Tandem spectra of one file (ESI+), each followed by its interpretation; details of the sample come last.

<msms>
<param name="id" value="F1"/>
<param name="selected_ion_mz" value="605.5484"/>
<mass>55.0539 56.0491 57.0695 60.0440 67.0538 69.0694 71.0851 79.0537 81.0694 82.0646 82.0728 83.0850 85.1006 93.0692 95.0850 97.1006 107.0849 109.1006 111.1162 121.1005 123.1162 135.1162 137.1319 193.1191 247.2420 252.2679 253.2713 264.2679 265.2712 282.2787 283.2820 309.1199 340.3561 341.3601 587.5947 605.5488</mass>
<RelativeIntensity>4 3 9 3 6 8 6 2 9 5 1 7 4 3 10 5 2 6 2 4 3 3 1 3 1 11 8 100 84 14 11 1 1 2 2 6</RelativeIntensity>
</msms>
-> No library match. No formula scored well. Fragments with one fitting formula: 109.1006 C8H13+, 95.0850 C7H11+, 83.0850 C6H11+, 81.0694 C6H9+, 71.0851 C5H11+, 69.0694 C5H9+, 67.0538 C5H7+, 57.0695 C4H9+. Retention 15.6 min.

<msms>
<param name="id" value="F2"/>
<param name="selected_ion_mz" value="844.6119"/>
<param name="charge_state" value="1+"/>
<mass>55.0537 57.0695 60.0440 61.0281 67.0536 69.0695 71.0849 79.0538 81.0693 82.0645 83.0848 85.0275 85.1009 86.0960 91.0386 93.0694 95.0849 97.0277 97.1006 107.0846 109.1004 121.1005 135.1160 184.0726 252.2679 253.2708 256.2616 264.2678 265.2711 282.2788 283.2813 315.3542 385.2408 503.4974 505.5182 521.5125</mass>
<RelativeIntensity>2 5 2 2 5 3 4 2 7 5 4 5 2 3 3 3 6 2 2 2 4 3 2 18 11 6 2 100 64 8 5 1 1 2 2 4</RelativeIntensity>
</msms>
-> Tentatively the lipid Hex2Cer 34:1;O2 (C46H87NO13, [M+H-H2O]+). (p = 0.54). Retention 15.7 min.
Peaks:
264.2678 C18H34N+
252.2679 C17H34N+
184.0726 C9H12O4+•
95.0849 C7H11+
85.0275 C4H5O2+
82.0645 C5H8N+
81.0693 C6H9+
67.0536 C5H7+
57.0695 C4H9+

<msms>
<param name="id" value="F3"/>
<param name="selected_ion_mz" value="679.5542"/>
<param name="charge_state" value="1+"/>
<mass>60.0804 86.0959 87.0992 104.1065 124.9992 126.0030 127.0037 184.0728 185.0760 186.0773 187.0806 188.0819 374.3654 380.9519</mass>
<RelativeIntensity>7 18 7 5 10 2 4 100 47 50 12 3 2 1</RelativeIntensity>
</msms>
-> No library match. No formula scored well. Fragments with one fitting formula: 86.0959 C5H12N+, 60.0804 C3H10N+. Retention 15.9 min.

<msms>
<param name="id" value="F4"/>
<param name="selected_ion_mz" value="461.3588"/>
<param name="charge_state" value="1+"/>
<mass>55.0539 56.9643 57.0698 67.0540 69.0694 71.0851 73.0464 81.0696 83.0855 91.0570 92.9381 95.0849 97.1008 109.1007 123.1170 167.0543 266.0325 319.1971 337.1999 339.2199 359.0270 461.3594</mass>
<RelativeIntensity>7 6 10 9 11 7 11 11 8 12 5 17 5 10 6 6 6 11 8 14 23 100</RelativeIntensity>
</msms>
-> The ion is C27H50NaO4+. This ion alone may not settle the call. Retention 15.6 min.

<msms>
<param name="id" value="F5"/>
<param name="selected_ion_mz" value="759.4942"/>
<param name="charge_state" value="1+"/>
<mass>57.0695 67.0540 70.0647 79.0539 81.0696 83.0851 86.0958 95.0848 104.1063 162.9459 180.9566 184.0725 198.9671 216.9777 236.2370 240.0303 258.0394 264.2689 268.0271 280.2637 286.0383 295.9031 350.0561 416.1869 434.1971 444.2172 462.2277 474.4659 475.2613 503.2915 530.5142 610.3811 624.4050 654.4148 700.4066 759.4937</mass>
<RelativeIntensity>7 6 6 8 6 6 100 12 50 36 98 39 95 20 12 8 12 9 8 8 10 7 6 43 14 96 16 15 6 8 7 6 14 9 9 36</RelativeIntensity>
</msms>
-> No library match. No formula scored well. Fragments with one fitting formula: 104.1063 C5H14NO+, 95.0848 C7H11+, 86.0958 C5H12N+, 83.0851 C6H11+, 81.0696 C6H9+, 79.0539 C6H7+, 70.0647 C4H8N+, 67.0540 C5H7+, 57.0695 C4H9+. Retention 15.8 min.

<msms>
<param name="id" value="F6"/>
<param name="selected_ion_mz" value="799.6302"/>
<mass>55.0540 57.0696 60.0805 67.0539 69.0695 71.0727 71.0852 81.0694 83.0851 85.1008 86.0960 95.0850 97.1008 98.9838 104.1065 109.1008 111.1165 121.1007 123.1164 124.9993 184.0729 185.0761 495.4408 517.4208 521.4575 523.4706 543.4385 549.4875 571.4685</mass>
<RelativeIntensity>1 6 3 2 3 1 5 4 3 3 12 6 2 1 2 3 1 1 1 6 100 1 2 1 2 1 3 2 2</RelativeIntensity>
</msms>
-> Tentative composition C45H88N2O7P+. This ion alone may not settle the call. (p = 0.80). Retention 15.7 min.
Peaks:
184.0729 C5H15NO4P+
124.9993 C2H6O4P+
95.0850 C7H11+
86.0960 C5H12N+
71.0852 C5H11+
57.0696 C4H9+

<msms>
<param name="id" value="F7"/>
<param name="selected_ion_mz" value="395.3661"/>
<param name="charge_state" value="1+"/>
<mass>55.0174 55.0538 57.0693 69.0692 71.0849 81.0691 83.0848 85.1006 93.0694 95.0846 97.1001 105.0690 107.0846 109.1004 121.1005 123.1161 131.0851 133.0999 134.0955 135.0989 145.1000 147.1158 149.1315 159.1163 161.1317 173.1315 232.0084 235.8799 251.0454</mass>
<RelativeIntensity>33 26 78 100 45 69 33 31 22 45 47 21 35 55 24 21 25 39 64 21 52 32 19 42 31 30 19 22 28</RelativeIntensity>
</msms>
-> Likely formula C29H50O2 ([M+H-2H2O]+, ion C29H47+). Likely class: Steroids and steroid derivatives. (p = 0.72). Retention 15.5 min.
Peaks:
173.1315 C13H17+
161.1317 C12H17+
159.1163 C12H15+
149.1315 C11H17+
147.1158 C11H15+
145.1000 C11H13+
133.0999 C10H13+
131.0851 C10H11+
123.1161 C9H15+
121.1005 C9H13+
109.1004 C8H13+
107.0846 C8H11+
105.0690 C8H9+
97.1001 C7H13+
95.0846 C7H11+
93.0694 C7H9+
85.1006 C6H13+
83.0848 C6H11+
81.0691 C6H9+
71.0849 C5H11+
69.0692 C5H9+
57.0693 C4H9+
55.0538 C4H7+

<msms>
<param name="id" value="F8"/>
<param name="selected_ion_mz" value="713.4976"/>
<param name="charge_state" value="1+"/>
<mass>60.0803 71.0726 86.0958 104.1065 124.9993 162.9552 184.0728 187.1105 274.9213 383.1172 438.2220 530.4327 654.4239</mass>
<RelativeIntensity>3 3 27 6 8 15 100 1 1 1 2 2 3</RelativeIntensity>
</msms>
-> Likely the lipid SM 32:1;O2 (C37H75N2O6P, [M+K]+). (p = 0.71). Retention 15.9 min.
Peaks:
162.9552 C2H5KO4P+
104.1065 C5H14NO+
86.0958 C5H12N+

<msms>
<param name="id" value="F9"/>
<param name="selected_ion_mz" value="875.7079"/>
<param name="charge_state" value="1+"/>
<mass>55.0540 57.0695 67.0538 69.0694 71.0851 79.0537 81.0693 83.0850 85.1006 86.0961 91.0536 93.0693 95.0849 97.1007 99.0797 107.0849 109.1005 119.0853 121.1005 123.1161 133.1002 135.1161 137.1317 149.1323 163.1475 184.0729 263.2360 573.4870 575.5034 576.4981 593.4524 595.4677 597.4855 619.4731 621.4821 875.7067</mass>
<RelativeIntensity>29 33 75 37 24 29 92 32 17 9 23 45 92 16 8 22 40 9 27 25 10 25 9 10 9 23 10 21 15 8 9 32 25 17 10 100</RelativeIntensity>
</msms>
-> Tentative composition C55H96NaO6+. Retention 15.9 min.
Peaks:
875.7067 precursor
597.4855 C39H65O4+
263.2360 C18H31O+
184.0729 C9H12O4+•
163.1475 C12H19+
149.1323 C11H17+
137.1317 C10H17+
135.1161 C10H15+
133.1002 C10H13+
123.1161 C9H15+
121.1005 C9H13+
119.0853 C9H11+
109.1005 C8H13+
107.0849 C8H11+
99.0797 C6H11O+
97.1007 C7H13+
95.0849 C7H11+
93.0693 C7H9+
91.0536 C7H7+
85.1006 C6H13+
83.0850 C6H11+
81.0693 C6H9+
79.0537 C6H7+
71.0851 C5H11+
69.0694 C5H9+
67.0538 C5H7+
57.0695 C4H9+
55.0540 C4H7+

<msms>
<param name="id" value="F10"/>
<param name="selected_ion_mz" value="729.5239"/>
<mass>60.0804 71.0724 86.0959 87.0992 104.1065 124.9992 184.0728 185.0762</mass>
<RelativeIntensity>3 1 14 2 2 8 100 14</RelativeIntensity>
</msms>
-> Likely the lipid PC 32:3 (C40H74NO8P, [M+H]+). What was isolated is the M+1 isotope of that ion. (p = 0.84). Retention 15.9 min.

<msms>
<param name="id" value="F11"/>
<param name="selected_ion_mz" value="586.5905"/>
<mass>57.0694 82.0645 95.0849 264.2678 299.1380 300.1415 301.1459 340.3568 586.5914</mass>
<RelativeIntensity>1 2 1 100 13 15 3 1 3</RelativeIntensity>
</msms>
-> Likely formula C40H79NO3 ([M+H-2H2O]+, ion C40H76NO+). (p = 0.89). Retention 15.6 min.
Peaks:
586.5914 precursor
264.2678 C18H34N+

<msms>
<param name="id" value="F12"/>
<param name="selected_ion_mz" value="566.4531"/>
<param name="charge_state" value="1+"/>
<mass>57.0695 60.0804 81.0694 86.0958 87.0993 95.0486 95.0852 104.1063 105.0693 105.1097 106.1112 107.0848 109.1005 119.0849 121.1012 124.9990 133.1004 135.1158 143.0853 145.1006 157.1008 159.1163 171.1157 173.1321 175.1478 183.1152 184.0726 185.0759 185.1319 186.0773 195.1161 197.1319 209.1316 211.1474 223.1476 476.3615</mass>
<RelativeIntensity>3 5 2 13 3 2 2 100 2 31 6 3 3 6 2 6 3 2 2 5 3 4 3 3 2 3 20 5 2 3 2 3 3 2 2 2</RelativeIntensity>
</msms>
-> The ion is C30H65NO6P+. Likely class: Glycerophospholipids. A better scan would help confirm this. (p = 0.98). Retention 15.6 min.
Peaks:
184.0726 C5H15NO4P+
145.1006 C11H13+
124.9990 C2H6O4P+
119.0849 C9H11+
104.1063 C5H14NO+
86.0958 C5H12N+
60.0804 C3H10N+

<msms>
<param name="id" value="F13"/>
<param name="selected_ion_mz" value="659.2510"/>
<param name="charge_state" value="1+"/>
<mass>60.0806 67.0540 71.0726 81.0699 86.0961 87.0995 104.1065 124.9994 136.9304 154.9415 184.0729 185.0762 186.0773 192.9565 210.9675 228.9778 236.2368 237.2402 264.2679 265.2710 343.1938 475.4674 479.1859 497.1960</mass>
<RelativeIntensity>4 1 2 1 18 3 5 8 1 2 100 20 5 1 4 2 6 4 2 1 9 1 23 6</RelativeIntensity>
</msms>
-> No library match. No formula scored well. Mass differences fit C6H12O6 to 479.1859. Fragments with one fitting formula: 86.0961 C5H12N+. Retention 15.9 min.

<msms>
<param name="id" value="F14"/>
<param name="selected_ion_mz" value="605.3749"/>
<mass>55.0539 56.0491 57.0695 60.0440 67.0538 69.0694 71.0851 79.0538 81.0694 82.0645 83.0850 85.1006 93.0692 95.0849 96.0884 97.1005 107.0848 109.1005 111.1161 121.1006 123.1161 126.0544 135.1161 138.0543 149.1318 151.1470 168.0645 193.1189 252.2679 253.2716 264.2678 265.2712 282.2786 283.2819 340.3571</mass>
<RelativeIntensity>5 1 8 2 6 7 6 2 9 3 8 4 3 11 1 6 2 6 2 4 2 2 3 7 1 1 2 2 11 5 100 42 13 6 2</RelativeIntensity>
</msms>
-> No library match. No formula scored well. Fragments with one fitting formula: 138.0543 C7H8NO2+, 109.1005 C8H13+, 97.1005 C7H13+, 95.0849 C7H11+, 83.0850 C6H11+, 81.0694 C6H9+, 71.0851 C5H11+, 69.0694 C5H9+, 67.0538 C5H7+, 57.0695 C4H9+, 55.0539 C4H7+. Retention 15.7 min.

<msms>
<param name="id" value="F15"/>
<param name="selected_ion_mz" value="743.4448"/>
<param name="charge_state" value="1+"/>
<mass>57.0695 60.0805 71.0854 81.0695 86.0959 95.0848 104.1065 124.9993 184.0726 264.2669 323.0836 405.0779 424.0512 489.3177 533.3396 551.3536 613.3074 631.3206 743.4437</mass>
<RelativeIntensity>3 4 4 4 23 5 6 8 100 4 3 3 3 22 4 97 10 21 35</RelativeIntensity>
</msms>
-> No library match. No formula scored well. Fragments with one fitting formula: 104.1065 C5H14NO+, 95.0848 C7H11+, 86.0959 C5H12N+. Retention 15.9 min.

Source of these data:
Sample origin: Homo sapiens
Mass spectrometer: Orbitrap Fusion Lumos
Sample: method: C18 HSS T3, positive mode; material: plasma (NIST SRM 1950); extract: cold ethanol protein precipitation
Study: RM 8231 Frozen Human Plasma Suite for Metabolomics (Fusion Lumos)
